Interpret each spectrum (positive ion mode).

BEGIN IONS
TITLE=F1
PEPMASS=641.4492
423.3214 100 C24H43N2O4+
641.4478 58 C33H61N4O8+ (precursor)
201.1232 44
219.1339 25 C9H19N2O4+
223.2054 25 C15H27O+
84.0805 20 C5H10N+
324.2897 19 C20H38NO2+
102.0910 15 C5H12NO+
97.1009 13 C7H13+
301.1393 11 C13H21N2O6+
135.1165 10 C10H15+
109.1011 10 C8H13+
165.1021 9
121.1010 9 C9H13+
END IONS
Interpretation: C33H61N4O8+; most likely C33H60N4O8 as [M+H]+. No structure assigned. Eluted at 785 s.
Chance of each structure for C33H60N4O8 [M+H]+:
0.12 CC(C)CCCCCCCCCC=CC(=O)N(O)CCCCCNC(=O)CCC(=O)N(O)CCCCCNC(=O)CCC(=O)O (in silico)
0.88 not listed

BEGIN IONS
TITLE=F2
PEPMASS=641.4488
423.3211 100 C24H43N2O4+
641.4473 58 C33H61N4O8+ (precursor)
201.1233 58
223.2058 34 C15H27O+
219.1337 30 C9H19N2O4+
84.0806 29 C5H10N+
324.2899 26 C20H38NO2+
102.0911 21 C5H12NO+
97.1011 18 C7H13+
135.1167 15 C10H15+
121.1013 13 C9H13+
109.1010 13 C8H13+
165.1021 13
183.1130 11 C9H15N2O2+
END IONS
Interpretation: C33H61N4O8+; most likely C33H60N4O8 as [M+H]+. No structure assigned. Eluted at 786 s.
Chance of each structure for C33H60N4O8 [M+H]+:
0.12 CC(C)CCCCCCCCCC=CC(=O)N(O)CCCCCNC(=O)CCC(=O)N(O)CCCCCNC(=O)CCC(=O)O (in silico)
0.88 not listed

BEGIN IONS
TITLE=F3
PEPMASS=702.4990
201.1232 100
702.4996 43 C35H68N5O9+ (precursor)
549.4875 38 C33H63N3O3+•
219.1339 34 C9H19N2O4+
102.0912 29 C5H12NO+
84.0806 27 C5H10N+
469.3628 24 C26H49N2O5+
234.1450 20 C9H20N3O4+
95.0856 13 C7H11+
449.3366 12 C26H45N2O4+
700.4818 10
165.1026 9
81.0697 7 C6H9+
350.3060 7 C22H40NO2+
END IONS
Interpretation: C35H68N5O9+; most likely C35H67N5O9 as [M+H]+. No structure assigned. Eluted at 784 s.

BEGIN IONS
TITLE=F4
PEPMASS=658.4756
201.1228 100
425.3366 27 C24H45N2O4+
658.4733 26 C33H64N5O8+ (precursor)
234.1443 25 C9H20N3O4+
102.0909 19 C5H12NO+
423.3211 18 C24H43N2O4+
84.0803 15 C5H10N+
656.4575 14
326.3047 10 C20H40NO2+
165.1020 10
154.0859 8 C8H12NO2+
100.0390 7 C4H6NO2+
183.1126 6 C9H15N2O2+
625.4521 5
END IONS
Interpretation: [M+H]+ of C33H63N5O8; a weak lead is Tenacibactin M, CC(C)CCCCCCCCCCCC(=O)N(O)CCCCCNC(=O)CCC(=O)N(O)CCCCCNC(=O)CCC(=O)NO or something close to it. Eluted at 781 s.
Chance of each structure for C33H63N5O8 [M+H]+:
0.35 Tenacibactin M, CC(C)CCCCCCCCCCCC(=O)N(O)CCCCCNC(=O)CCC(=O)N(O)CCCCCNC(=O)CCC(=O)NO
0.65 not listed

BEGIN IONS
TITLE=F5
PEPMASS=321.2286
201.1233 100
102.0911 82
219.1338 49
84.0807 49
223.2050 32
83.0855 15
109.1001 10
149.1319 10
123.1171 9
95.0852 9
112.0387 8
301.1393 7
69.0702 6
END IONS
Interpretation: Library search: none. Formula: undetermined. Fragments with one fitting formula: 149.1319 C11H17+, 123.1171 C9H15+, 112.0387 C5H6NO2+, 95.0852 C7H11+, 84.0807 C5H10N+, 83.0855 C6H11+, 69.0702 C5H9+. Commonly read as 84.0807 (lysine or pipecolate immonium), though other structures fit. Eluted at 781 s.

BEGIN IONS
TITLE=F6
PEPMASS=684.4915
201.1232 100
684.4882 30 C35H66N5O8+ (precursor)
451.3524 23 C26H47N2O4+
102.0912 17 C5H12NO+
234.1451 16 C9H20N3O4+
84.0807 11 C5H10N+
165.1026 9
352.3211 8 C22H42NO2+
651.4663 5
END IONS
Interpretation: C35H66N5O8+; most likely C35H65N5O8 as [M+H]+. No structure assigned. Eluted at 785 s.

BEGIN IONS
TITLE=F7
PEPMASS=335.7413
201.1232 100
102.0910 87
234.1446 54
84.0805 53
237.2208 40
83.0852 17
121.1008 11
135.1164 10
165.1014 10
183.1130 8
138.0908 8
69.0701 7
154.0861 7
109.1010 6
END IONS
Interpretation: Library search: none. Formula: undetermined. Fragments with one fitting formula: 135.1164 C10H15+, 121.1008 C9H13+, 109.1010 C8H13+, 84.0805 C5H10N+, 83.0852 C6H11+, 69.0701 C5H9+. Commonly read as 84.0805 (lysine or pipecolate immonium), though other structures fit. Eluted at 782 s.

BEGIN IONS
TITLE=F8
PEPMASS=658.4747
201.1229 100
234.1444 25 C9H20N3O4+
425.3364 24 C24H45N2O4+
658.4724 22 C33H64N5O8+ (precursor)
423.3215 21 C24H43N2O4+
102.0910 18 C5H12NO+
84.0805 16 C5H10N+
656.4568 16
165.1021 10
326.3047 10 C20H40NO2+
154.0858 7 C8H12NO2+
100.0392 7 C4H6NO2+
223.2052 7 C15H27O+
183.1127 6 C9H15N2O2+
END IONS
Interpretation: [M+H]+ of C33H63N5O8; a weak lead is Tenacibactin M, CC(C)CCCCCCCCCCCC(=O)N(O)CCCCCNC(=O)CCC(=O)N(O)CCCCCNC(=O)CCC(=O)NO or something close to it. Eluted at 782 s.
Chance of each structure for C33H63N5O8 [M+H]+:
0.35 Tenacibactin M, CC(C)CCCCCCCCCCCC(=O)N(O)CCCCCNC(=O)CCC(=O)N(O)CCCCCNC(=O)CCC(=O)NO
0.65 not listed

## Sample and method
Organism or sample type: Tenacibaculum
Acquired on: impact II
Preparation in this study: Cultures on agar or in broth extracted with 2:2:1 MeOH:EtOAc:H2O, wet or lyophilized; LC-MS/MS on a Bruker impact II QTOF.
Extract: Wet
Strain: Cn-5-1
Medium: agar
Study: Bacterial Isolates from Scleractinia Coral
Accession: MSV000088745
